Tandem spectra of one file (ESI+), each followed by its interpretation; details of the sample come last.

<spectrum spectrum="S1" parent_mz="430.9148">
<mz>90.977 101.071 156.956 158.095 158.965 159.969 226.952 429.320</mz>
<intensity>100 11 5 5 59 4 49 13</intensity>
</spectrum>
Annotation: Probably not a sample metabolite as such: salt cluster ion, C6H6O12Na7+. Confidence 0.84. Retention time: 21.1 min.

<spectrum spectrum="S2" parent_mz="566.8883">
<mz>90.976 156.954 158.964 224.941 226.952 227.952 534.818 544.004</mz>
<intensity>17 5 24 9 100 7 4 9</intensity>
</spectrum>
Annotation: Likely inorganic or metal-containing ion. Confidence 0.80. Retention time: 21.1 min.

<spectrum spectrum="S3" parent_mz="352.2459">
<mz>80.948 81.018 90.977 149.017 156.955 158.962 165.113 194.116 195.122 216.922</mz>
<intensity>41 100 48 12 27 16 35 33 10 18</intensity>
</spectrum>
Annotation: Tentative composition C18H35NNaO4+. A better scan would help confirm this. Retention time: 21.2 min.

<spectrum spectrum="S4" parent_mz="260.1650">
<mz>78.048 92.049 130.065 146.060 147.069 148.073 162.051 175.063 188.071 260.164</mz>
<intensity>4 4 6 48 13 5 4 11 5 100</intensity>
<label>"" "C6H6N+ (loss of C10H16O2)" "C9H8N+ (loss of C7H14O2)" "C9H8NO+ (loss of C7H14O)" "" "" "" "C10H9NO2+•" "C11H10NO2+ (loss of C5H12)" "C16H22NO2+ (precursor)"</label>
</spectrum>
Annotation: [M+H]+ of C16H21NO2; best candidate, uncertain: 2-heptyl-3-hydroxy-4(1H)-Quinolone, CCCCCCCc1nc2ccccc2c(O)c1O. Class: Quinolines and derivatives. A better scan would help confirm this. Confidence 0.68. Retention time: 21.2 min.
Chance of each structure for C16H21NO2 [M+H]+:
2-heptyl-3-hydroxy-4(1H)-Quinolone, CCCCCCCc1nc2ccccc2c(O)c1O (68%)
none of these (32%)

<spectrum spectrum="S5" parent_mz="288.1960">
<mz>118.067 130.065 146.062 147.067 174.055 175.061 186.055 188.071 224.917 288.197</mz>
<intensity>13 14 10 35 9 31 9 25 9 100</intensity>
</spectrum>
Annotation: The ion is C18H26NO2+. A better scan would help confirm this. Retention time: 21.2 min.

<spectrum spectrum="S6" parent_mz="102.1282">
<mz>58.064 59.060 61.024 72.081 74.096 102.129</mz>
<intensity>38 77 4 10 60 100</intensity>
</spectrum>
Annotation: Ion C6H16N+, likely [M+H]+ of C6H15N; structure open. Retention time: 21.1 min.

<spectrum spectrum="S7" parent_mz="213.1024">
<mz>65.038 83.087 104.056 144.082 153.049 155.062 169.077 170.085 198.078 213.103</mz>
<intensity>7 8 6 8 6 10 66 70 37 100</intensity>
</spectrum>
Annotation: The ion is C13H13N2O+. A better scan would help confirm this. Retention time: 21.1 min.

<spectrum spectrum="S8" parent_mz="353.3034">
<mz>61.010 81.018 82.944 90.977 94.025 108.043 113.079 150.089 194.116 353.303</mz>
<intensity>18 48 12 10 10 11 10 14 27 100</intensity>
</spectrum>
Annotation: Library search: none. No formula scored well. Retention time: 21.1 min.

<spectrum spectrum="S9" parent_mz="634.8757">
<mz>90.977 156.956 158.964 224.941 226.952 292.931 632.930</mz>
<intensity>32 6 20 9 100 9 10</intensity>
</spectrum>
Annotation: Likely inorganic or metal-containing ion. Confidence 0.80. Retention time: 21.2 min.

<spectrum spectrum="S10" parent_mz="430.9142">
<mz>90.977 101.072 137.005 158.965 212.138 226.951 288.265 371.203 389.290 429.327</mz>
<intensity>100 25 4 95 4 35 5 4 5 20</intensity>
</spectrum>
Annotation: Probably not a sample metabolite as such: salt cluster ion, C6H6O12Na7+. Confidence 0.84. Retention time: 21.1 min.

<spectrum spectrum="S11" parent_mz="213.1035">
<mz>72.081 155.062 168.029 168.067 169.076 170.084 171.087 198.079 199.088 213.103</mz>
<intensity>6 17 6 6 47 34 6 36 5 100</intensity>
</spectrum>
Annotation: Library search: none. No formula scored well. Fragments with one fitting formula: 72.081 C4H10N+. Retention time: 21.1 min.

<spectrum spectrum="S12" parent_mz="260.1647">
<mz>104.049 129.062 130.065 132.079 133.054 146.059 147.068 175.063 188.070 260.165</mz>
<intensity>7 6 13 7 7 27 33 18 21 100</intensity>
<label>"C7H6N+ (loss of C9H16O2)" "" "C9H8N+ (loss of C7H14O2)" "" "" "C9H8NO+ (loss of C7H14O)" "C9H9NO+•" "C10H9NO2+•" "C11H10NO2+ (*CCc1nc2ccccc2c(O)c1O)" "C16H22NO2+ (precursor)"</label>
</spectrum>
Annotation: Likely 2-heptyl-3-hydroxy-4(1H)-Quinolone, CCCCCCCc1nc2ccccc2c(O)c1O (C16H21NO2, [M+H]+). Class: Quinolines and derivatives. A better scan would help confirm this. Confidence 0.75. Retention time: 21.1 min.
Chance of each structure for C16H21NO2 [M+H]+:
2-heptyl-3-hydroxy-4(1H)-Quinolone, CCCCCCCc1nc2ccccc2c(O)c1O (75%)
none of these (25%)

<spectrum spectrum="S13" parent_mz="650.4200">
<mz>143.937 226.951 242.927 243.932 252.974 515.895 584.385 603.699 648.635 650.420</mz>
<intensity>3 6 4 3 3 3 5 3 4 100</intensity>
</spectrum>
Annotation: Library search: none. No formula scored well. Retention time: 21.1 min.

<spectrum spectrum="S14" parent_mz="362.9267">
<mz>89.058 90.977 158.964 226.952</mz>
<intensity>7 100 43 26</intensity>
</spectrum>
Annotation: Probably not a sample metabolite as such: salt cluster ion, C5H5O10Na6+. Confidence 0.94. Retention time: 21.2 min.

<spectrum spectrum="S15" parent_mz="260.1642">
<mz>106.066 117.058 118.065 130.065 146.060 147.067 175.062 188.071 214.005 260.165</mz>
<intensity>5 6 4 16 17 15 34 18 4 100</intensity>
<label>"" "C8H7N+•" "C8H8N+ (loss of C8H14O2)" "C9H8N+ (loss of C7H14O2)" "C9H8NO+ (loss of C7H14O)" "C9H9NO+•" "C10H9NO2+•" "C11H10NO2+ (loss of C5H12)" "" "C16H22NO2+ (precursor)"</label>
</spectrum>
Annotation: [M+H]+ of C16H21NO2; best candidate, uncertain: 2-heptyl-3-hydroxy-4(1H)-Quinolone, CCCCCCCc1nc2ccccc2c(O)c1O. Class: Quinolines and derivatives. Confidence 0.68. Retention time: 21.1 min.
Chance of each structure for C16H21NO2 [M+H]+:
2-heptyl-3-hydroxy-4(1H)-Quinolone, CCCCCCCc1nc2ccccc2c(O)c1O (68%)
none of these (32%)

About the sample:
Species: Pseudomonas aeruginosa
Instrument: timsTOF Pro
Method: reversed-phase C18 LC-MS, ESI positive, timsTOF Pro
Material: bacterial cell pellet
Extract: methanol
Time: grown to OD600 about 2
Strain: isolate MHH17546
Medium: LB medium
Study: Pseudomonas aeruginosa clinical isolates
